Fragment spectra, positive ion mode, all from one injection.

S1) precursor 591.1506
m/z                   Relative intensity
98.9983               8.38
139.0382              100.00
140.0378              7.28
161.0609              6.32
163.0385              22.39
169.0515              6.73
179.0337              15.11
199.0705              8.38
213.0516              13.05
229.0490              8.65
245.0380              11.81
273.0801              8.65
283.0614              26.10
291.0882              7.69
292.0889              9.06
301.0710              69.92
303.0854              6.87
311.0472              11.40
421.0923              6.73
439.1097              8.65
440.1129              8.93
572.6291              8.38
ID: Ion formula probably C31H27O12+. A better scan would help confirm this. It comes off at 3.7 min.

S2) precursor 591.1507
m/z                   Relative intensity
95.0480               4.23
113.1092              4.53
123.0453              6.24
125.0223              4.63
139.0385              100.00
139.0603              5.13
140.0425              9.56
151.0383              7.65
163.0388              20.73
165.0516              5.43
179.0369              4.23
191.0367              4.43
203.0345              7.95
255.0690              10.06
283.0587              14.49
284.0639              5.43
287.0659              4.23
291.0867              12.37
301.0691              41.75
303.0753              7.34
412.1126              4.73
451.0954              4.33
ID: Ion formula probably C31H27O12+. A better scan would help confirm this. It comes off at 3.8 min.

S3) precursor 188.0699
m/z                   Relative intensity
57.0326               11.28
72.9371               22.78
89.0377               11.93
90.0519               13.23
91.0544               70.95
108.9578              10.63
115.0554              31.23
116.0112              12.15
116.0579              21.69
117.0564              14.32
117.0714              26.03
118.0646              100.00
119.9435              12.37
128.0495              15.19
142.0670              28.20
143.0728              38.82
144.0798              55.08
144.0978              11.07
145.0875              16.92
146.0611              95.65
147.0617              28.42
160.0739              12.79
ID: Mass differences fit CO to 160.0739, CO2 to 144.0798, C2H4O2 to 128.0495. Fragment formulas: 144.0798 C10H10N+, 128.0495 C9H6N+, 118.0646 C8H8N+, 91.0544 C7H7+. Ion formula C11H10NO2+; adduct and structure open. It comes off at 3.8 min.

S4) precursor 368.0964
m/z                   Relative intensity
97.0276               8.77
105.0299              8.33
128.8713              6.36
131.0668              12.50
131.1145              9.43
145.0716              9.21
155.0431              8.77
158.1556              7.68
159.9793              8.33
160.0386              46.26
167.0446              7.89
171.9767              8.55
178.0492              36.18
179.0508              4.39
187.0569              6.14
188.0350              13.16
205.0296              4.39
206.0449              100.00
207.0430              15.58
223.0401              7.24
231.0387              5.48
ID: Mass differences fit C6H10O5 to 206.0449. Ion C16H18NO9+, likely [M+H]+ of C16H17NO9; structure open. A better scan would help confirm this. It comes off at 3.8 min.
Ranked candidates for C16H17NO9 [M+H]+: 0.17 Xanthurenate-8-O-glucoside, O=C(O)c1cc(O)c2cccc(OC3OC(CO)C(O)C(O)C3O)c2n1 | 0.03 O=C(O)c1cc(OC2OC(CO)C(O)C(O)C2O)c2cccc(O)c2n1 | 0.80 none of these

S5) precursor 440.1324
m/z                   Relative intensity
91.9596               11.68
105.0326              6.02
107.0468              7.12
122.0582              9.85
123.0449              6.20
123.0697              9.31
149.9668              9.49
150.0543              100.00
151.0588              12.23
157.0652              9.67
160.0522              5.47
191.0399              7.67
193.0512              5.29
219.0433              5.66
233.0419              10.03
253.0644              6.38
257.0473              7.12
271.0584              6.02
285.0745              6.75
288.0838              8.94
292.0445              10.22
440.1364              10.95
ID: Formula candidates: C15H26N3O10S+ 0.20. It comes off at 3.8 min.

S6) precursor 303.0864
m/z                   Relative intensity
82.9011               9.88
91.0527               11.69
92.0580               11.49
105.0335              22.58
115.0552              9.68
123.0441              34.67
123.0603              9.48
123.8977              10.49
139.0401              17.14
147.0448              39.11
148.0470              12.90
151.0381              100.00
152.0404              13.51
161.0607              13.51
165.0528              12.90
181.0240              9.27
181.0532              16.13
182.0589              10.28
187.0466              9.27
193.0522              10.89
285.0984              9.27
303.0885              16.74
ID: Assigned ions: 151.0381 C8H7O3+, 123.0441 C7H7O2+. Ion formula C16H15O6+; adduct and structure open. It comes off at 3.9 min.

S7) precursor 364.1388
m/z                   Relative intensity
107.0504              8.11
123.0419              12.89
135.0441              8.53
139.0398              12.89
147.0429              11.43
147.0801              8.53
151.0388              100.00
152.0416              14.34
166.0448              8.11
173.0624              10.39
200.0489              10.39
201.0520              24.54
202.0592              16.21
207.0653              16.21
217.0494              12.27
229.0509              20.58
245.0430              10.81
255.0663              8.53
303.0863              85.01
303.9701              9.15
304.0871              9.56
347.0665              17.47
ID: Ion formula probably C18H22NO7+. It comes off at 4.1 min.

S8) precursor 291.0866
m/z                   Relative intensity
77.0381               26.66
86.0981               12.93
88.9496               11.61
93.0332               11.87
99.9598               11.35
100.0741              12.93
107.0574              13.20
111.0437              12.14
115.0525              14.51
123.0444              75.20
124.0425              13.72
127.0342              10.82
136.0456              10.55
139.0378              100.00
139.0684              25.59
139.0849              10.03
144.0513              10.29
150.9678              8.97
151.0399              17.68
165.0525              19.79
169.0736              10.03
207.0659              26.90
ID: By mass alone: 123.0444 C7H7O2+, 77.0381 C6H5+. It comes off at 4.1 min.

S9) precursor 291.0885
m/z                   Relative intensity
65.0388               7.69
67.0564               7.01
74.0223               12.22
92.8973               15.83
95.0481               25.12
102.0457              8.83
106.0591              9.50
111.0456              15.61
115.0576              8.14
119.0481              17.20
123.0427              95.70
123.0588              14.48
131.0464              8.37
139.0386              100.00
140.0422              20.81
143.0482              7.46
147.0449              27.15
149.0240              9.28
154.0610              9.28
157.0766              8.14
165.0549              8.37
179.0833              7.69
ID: By mass alone: 139.0386 C7H7O3+, 65.0388 C5H5+. It comes off at 4.1 min.

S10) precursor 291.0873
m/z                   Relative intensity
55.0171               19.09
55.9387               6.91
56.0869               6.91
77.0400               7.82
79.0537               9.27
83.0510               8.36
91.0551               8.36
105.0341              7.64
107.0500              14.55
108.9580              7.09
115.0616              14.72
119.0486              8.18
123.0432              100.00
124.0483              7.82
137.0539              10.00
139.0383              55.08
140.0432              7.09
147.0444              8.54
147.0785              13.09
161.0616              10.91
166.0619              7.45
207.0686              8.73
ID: Tentatively epicatechin, Oc1cc(O)c2c(c1)OC(c1ccc(O)c(O)c1)C(O)C2 or a related isomer (C15H14O6, [M+H]+). A better scan would help confirm this. It comes off at 4.1 min.
Ranked candidates for C15H14O6 [M+H]+: 0.31 epicatechin, Oc1cc(O)c2c(c1)OC(c1ccc(O)c(O)c1)C(O)C2 | 0.69 none of these

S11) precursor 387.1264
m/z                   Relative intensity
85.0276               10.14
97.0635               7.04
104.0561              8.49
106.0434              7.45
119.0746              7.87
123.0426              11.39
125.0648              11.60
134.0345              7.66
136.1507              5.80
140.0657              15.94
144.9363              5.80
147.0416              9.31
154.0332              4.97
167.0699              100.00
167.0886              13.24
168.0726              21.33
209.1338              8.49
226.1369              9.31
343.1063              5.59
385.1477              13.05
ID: Ion formula C17H23O10+; adduct and structure open. A better scan would help confirm this. It comes off at 4.2 min.

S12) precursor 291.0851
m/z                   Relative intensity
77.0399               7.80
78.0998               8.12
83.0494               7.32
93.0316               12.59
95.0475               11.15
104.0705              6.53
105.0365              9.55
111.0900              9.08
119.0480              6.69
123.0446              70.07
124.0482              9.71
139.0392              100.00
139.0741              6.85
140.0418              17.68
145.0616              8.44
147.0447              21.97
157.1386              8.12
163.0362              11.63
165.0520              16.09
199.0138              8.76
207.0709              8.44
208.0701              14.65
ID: [M+H]+ of C15H14O6; probably epicatechin, Oc1cc(O)c2c(c1)OC(c1ccc(O)c(O)c1)C(O)C2 or a near isomer. It comes off at 4.2 min.
Ranked candidates for C15H14O6 [M+H]+: 0.34 epicatechin, Oc1cc(O)c2c(c1)OC(c1ccc(O)c(O)c1)C(O)C2 | 0.04 3`,4,4`,5,7-Pentahydroxyflavan, Oc1cc(O)c2c(c1)OC(c1ccc(O)c(O)c1)CC2O | 0.04 2-(2,3-dihydroxyphenyl)-3,4-dihydro-2H-chromene-3,5,7-triol, Oc1cc(O)c2c(c1)OC(c1cccc(O)c1O)C(O)C2 | 0.58 none of these

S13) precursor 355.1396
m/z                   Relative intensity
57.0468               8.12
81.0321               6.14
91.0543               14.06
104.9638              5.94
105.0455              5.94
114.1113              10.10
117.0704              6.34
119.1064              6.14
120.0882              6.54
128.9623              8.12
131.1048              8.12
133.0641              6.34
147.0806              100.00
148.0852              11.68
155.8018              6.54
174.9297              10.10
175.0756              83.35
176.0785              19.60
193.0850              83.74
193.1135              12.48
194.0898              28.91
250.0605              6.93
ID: Mass differences fit C6H12O6 to 175.0756. By mass alone: 119.1064 C6H15O2+, 91.0543 C7H7+. It comes off at 4.2 min.

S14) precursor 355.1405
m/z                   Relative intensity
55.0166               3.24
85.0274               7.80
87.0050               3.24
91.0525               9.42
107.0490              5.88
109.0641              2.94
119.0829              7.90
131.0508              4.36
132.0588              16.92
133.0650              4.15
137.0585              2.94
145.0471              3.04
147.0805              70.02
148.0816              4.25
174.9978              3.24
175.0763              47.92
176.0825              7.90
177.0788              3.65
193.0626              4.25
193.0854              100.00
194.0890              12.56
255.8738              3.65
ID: Mass differences fit C6H12O6 to 175.0763. By mass alone: 107.0490 C7H7O+, 85.0274 C4H5O2+. It comes off at 4.2 min.

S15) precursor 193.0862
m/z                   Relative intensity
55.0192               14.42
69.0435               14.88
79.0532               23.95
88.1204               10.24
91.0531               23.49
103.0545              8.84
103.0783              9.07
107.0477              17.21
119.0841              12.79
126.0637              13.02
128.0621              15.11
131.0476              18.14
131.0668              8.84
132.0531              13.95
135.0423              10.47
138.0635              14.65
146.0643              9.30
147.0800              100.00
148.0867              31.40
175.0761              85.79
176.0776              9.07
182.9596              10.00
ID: Mass differences fit H2O to 175.0761, CH2O2 to 147.0800. Ion formula C11H13O3+; adduct and structure open. A better scan would help confirm this. It comes off at 4.2 min.

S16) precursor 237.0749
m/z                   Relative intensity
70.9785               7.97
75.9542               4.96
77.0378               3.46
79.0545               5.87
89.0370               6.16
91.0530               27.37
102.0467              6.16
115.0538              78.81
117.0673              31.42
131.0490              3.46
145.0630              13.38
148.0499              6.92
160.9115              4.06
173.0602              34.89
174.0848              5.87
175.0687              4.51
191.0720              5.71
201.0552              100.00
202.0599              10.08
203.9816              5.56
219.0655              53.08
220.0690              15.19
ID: By mass alone: 115.0538 C9H7+, 91.0530 C7H7+, 79.0545 C6H7+. Possible markers: 91.0530 (benzyl or tropylium). It comes off at 4.2 min.

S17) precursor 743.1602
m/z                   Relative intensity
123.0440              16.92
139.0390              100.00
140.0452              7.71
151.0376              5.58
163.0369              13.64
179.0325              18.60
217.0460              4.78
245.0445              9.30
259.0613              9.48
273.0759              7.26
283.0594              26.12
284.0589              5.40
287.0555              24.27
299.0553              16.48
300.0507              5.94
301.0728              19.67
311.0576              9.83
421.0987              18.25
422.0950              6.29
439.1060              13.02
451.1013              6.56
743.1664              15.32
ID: Ion formula probably C35H35O16S+. A better scan would help confirm this. It comes off at 4.2 min.

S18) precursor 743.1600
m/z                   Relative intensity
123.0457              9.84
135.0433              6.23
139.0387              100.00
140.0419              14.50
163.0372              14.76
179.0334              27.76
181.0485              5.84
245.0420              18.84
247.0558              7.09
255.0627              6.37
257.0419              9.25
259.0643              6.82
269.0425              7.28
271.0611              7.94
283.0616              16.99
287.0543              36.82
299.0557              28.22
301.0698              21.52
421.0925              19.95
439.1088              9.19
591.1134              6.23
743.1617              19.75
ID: Ion formula probably C35H35O16S+. A better scan would help confirm this. It comes off at 4.2 min.

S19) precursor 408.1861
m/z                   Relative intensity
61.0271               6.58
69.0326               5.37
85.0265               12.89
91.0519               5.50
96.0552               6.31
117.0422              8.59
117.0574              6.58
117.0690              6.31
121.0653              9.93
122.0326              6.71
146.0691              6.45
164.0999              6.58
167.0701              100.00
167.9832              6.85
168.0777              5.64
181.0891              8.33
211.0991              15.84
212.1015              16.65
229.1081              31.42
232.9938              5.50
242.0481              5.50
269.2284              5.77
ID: Ion formula C17H30NO10+; adduct and structure open. A better scan would help confirm this. It comes off at 4.2 min.

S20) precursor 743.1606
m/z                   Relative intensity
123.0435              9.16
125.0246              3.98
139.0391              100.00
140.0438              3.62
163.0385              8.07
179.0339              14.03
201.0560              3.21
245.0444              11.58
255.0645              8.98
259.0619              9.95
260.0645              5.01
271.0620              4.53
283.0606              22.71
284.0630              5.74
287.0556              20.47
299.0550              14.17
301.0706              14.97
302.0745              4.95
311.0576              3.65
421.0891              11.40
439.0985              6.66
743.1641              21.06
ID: Ion formula probably C35H35O16S+. A better scan would help confirm this. It comes off at 4.3 min.

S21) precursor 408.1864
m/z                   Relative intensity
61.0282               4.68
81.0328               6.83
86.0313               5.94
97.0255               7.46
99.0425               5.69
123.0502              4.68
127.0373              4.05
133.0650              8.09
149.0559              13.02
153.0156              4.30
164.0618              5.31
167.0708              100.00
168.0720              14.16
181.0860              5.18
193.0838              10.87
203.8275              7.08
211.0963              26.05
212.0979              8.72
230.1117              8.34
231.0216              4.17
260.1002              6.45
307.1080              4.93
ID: Ion formula C17H30NO10+; adduct and structure open. A better scan would help confirm this. It comes off at 4.3 min.

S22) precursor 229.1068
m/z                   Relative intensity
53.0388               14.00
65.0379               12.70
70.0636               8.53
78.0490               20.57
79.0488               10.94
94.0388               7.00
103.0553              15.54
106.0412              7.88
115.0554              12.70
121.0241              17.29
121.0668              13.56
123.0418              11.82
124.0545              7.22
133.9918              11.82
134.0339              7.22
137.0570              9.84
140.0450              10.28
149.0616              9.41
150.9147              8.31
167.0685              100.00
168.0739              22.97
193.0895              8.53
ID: Assigned ions: 65.0379 C5H5+, 53.0388 C4H5+. Ion C11H17O5+, likely [M+H]+ of C11H16O5; structure open. Some main peaks are unassigned, so the spectrum may be mixed. It comes off at 4.3 min.

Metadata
Species: Nepenthes x ventrata
Mass spectrometer: Bruker Daltonics maXis series
Study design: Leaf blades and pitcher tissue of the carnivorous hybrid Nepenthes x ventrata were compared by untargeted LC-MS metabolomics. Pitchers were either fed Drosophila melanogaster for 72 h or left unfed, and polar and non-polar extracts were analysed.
Extract: polar (methanol buffer)
Time: 72 h
Treatment: untreated (no prey)
Material: leaf blade
Method: concentrated injection, positive mode
Study: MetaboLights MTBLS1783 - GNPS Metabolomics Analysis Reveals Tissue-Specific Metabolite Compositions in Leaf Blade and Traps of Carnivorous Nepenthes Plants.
